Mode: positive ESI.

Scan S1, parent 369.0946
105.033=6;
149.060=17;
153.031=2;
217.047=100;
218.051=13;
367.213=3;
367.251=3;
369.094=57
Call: Tentative composition C18H18NaO7+. A better scan would help confirm this. Estimated probability 0.81. It comes off at 297 s.
Peaks:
  369.094 = C18H18NaO7+ precursor
  217.047 = C10H10NaO4+
  149.060 = C9H9O2+
  105.033 = C7H5O+

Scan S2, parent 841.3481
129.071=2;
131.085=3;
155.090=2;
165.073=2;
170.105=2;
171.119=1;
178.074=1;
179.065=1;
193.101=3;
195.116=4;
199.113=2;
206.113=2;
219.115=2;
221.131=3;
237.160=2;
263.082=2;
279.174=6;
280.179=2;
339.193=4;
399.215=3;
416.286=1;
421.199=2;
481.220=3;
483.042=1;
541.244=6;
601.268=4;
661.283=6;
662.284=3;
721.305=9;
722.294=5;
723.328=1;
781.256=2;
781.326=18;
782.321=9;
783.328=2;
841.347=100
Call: Tentative composition C38H58NaO19+. A better scan would help confirm this. Estimated probability 0.78. It comes off at 297 s.
Peaks:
  841.347 = C38H58NaO19+ precursor
  661.283 = C32H46NaO13+
  541.244 = C21H42NaO14+
  481.220 = C26H34NaO7+
  339.193 = C20H28NaO3+
  279.174 = C20H23O+
  221.131 = C17H17+
  195.116 = C15H15+
  193.101 = C15H13+
  131.085 = C10H11+

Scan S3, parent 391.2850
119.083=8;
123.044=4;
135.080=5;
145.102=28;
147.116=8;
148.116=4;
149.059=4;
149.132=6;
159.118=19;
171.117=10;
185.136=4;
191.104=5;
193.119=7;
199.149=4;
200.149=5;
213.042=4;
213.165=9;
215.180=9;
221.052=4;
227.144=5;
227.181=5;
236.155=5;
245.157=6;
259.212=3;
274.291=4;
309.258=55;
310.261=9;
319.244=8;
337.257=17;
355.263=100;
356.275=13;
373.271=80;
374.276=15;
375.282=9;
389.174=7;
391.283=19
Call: Ion formula C24H39O4+; adduct and structure open. A better scan would help confirm this. Estimated probability 0.97. It comes off at 297 s.
Peaks:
  391.283 = C24H39O4+ precursor
  373.271 = C24H37O3+ (H2O lost)
  355.263 = C24H35O2+ (2 H2O lost)
  309.258 = C23H33+ (CH6O4 lost)
  213.165 = C16H21+
  171.117 = C13H15+
  149.132 = C11H17+
  149.059 = C9H9O2+
  145.102 = C11H13+
  135.080 = C9H11O+
  123.044 = C7H7O2+

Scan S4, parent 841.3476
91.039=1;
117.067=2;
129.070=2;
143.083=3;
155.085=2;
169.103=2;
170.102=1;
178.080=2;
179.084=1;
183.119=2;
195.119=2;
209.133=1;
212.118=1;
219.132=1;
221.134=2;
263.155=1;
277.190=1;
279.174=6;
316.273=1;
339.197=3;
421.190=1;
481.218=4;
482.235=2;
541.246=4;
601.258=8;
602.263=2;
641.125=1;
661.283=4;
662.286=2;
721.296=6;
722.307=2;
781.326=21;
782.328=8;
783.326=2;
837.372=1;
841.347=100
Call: Tentative composition C38H58NaO19+. A better scan would help confirm this. Estimated probability 0.81. It comes off at 298 s.
Peaks:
  841.347 = C38H58NaO19+ precursor
  661.283 = C32H46NaO13+
  601.258 = C30H42NaO11+
  481.218 = C26H34NaO7+
  339.197 = C22H27O3+
  279.174 = C20H23O+
  209.133 = C16H17+
  179.084 = C14H11+
  155.085 = C12H11+
  129.070 = C10H9+
  91.039 = C3H7O3+

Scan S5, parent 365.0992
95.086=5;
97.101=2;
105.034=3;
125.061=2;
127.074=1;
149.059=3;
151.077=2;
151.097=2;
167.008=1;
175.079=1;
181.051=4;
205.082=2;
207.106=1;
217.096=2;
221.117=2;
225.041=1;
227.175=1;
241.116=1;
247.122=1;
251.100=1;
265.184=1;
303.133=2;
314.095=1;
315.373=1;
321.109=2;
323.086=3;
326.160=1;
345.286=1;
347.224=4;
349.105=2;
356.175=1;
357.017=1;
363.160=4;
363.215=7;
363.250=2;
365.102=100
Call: Tentative composition C19H18NaO6+. A better scan would help confirm this. It comes off at 299 s.

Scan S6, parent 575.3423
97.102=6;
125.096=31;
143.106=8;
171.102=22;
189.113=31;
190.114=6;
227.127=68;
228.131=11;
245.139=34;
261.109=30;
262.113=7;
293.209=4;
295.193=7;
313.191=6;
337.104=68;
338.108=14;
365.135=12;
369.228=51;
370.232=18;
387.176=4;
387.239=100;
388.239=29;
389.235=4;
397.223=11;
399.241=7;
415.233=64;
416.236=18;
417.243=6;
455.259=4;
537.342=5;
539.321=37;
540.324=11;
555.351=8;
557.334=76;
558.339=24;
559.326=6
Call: Tentative composition C29H51O11+. It comes off at 300 s.
Peaks:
  557.334 = C29H49O10+ (H2O lost)
  539.321 = C29H47O9+ (2 H2O lost)
  415.233 = C21H35O8+
  397.223 = C21H33O7+
  387.239 = C20H35O7+
  369.228 = C20H33O6+
  293.209 = C18H29O3+
  245.139 = C12H21O5+
  227.127 = C12H19O4+
  171.102 = C9H15O3+
  143.106 = C8H15O2+
  125.096 = C8H13O+
  97.102 = C7H13+

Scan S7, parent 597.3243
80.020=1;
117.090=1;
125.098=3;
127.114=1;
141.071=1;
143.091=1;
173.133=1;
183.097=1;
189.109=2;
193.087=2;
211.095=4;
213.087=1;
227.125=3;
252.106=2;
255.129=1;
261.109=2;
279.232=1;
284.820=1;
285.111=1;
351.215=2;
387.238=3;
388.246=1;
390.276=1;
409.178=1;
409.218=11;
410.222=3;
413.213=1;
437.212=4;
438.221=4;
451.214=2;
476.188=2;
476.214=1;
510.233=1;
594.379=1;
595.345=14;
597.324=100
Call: Ion formula C29H50NaO11+; adduct and structure open. Likely class: Glycerolipids. A better scan would help confirm this. Estimated probability 0.96. It comes off at 300 s.
Peaks:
  597.324 = C29H50NaO11+ precursor
  438.221 = C21H35NaO8+•
  437.212 = C21H34NaO8+
  413.213 = C19H34NaO8+
  409.218 = C20H34NaO7+
  387.238 = C20H35O7+
  279.232 = C18H31O2+
  261.109 = C13H18NaO4+
  227.125 = C10H20NaO4+
  213.087 = C12H14NaO2+
  211.095 = C9H16NaO4+
  173.133 = C13H17+

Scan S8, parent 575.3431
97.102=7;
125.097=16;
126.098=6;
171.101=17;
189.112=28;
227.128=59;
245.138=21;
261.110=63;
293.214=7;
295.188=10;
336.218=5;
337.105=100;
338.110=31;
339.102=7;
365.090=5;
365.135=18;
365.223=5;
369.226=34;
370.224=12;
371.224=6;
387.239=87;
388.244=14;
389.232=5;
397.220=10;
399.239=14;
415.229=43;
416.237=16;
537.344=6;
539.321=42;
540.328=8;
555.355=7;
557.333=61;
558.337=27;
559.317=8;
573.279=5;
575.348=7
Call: Tentative composition C29H51O11+. Estimated probability 0.69. It comes off at 301 s.
Peaks:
  575.348 = C29H51O11+ precursor
  557.333 = C29H49O10+ (H2O lost)
  539.321 = C29H47O9+ (2 H2O lost)
  399.239 = C21H35O7+
  397.220 = C21H33O7+
  387.239 = C20H35O7+
  369.226 = C20H33O6+
  295.188 = C17H27O4+
  245.138 = C12H21O5+
  227.128 = C12H19O4+
  189.112 = C9H17O4+
  171.101 = C9H15O3+
  97.102 = C7H13+

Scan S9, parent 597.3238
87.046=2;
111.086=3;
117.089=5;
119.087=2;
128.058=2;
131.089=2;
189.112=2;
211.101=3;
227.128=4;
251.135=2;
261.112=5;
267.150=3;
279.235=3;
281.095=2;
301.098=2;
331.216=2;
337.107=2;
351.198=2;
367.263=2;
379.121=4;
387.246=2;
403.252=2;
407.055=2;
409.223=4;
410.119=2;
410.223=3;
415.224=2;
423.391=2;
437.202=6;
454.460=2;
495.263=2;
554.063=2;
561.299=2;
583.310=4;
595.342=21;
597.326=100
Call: Ion formula C29H50NaO11+; adduct and structure open. A better scan would help confirm this. It comes off at 301 s.

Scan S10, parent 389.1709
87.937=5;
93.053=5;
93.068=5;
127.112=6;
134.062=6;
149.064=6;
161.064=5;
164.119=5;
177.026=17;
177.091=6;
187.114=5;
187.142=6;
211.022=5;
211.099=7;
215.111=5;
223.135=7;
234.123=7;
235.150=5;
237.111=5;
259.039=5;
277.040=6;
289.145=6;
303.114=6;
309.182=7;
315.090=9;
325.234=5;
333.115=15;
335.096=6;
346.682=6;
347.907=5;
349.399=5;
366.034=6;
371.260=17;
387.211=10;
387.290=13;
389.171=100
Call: [M+H]+ of C20H24N2O6; a weak lead is Nisoldipine (Sular), COC(=O)C1=C(C)NC(C)=C(C(=O)OCC(C)C)C1c1cccc([N+](=O)[O-])c1 or something close to it. It comes off at 302 s.

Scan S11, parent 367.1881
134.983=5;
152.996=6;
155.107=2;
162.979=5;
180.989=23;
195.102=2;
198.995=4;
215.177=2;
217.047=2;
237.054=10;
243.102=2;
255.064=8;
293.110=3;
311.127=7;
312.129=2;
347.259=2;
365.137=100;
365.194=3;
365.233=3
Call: Tentative composition C16H32O7P+. A better scan would help confirm this. Much of the strong signal is not assigned to this ion. It comes off at 303 s.

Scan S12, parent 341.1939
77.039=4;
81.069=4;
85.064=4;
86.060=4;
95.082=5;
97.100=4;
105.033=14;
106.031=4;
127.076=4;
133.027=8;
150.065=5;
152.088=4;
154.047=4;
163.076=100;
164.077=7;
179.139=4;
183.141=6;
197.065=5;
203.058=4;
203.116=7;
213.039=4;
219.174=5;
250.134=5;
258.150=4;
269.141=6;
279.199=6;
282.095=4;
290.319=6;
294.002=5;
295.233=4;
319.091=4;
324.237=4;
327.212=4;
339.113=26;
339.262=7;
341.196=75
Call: Tentative composition C18H29O6+. A better scan would help confirm this. Estimated probability 0.66. It comes off at 303 s.
Peaks:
  341.196 = C18H29O6+ precursor
  219.174 = C15H23O+
  163.076 = C10H11O2+
  133.027 = C8H5O2+
  105.033 = C7H5O+
  81.069 = C6H9+
  77.039 = C6H5+

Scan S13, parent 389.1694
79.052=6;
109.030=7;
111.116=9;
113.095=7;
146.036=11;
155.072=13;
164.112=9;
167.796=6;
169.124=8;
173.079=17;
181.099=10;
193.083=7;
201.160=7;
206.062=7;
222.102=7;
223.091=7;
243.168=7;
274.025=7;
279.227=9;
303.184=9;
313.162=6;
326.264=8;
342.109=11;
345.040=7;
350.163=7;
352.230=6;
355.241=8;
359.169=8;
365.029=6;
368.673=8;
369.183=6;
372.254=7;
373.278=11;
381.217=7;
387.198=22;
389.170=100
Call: Tentative composition C16H31NaO7P+. Another ion of the same compound would help confirm this. It comes off at 303 s.

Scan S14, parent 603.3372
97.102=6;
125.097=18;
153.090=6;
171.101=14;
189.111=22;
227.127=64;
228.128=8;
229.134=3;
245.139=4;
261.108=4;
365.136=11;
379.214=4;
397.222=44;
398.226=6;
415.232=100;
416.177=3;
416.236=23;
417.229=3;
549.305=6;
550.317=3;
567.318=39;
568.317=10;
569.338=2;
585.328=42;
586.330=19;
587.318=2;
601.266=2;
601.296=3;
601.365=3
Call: Tentative composition C30H51O12+. It comes off at 306 s.
Peaks:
  585.328 = C30H49O11+ (H2O lost)
  567.318 = C30H47O10+ (2 H2O lost)
  549.305 = C30H45O9+ (3 H2O lost)
  415.232 = C21H35O8+
  397.222 = C21H33O7+
  245.139 = C12H21O5+
  227.127 = C12H19O4+
  189.111 = C9H17O4+
  171.101 = C9H15O3+
  153.090 = C9H13O2+
  125.097 = C8H13O+

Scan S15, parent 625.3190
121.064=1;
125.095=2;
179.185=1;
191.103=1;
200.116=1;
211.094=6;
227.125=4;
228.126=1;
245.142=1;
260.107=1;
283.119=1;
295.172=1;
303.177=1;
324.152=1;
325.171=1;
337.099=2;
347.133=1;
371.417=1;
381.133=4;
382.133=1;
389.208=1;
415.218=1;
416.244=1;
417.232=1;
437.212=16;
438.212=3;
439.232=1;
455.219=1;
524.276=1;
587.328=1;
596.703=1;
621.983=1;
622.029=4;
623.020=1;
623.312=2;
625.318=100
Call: Tentative composition C30H50NaO12+. A better scan would help confirm this. Estimated probability 0.80. It comes off at 306 s.
Structure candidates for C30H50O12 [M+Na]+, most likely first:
  CC(CC(=O)O)OC1OC(COC(=O)C(C)(C)C)C(OC(=O)C(C)(C)C)C(OC(=O)C(C)(C)C)C1OC(=O)C(C)(C)C (0.14)
  none of these (0.86)
Peaks:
  625.318 = C30H50NaO12+ precursor
  439.232 = C23H35O8+
  437.212 = C21H34NaO8+
  417.232 = C17H37O11+
  415.218 = C17H35O11+
  303.177 = C13H28NaO6+
  227.125 = C10H20NaO4+
  211.094 = C9H16NaO4+
  191.103 = C10H16NaO2+
  125.095 = C8H13O+
  121.064 = C8H9O+

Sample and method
Source: Homo sapiens
Acquired on: maXis
Sample: material: feces
Study: Danone fermentation study
Keywords: fecal, fermentation, fermented foods
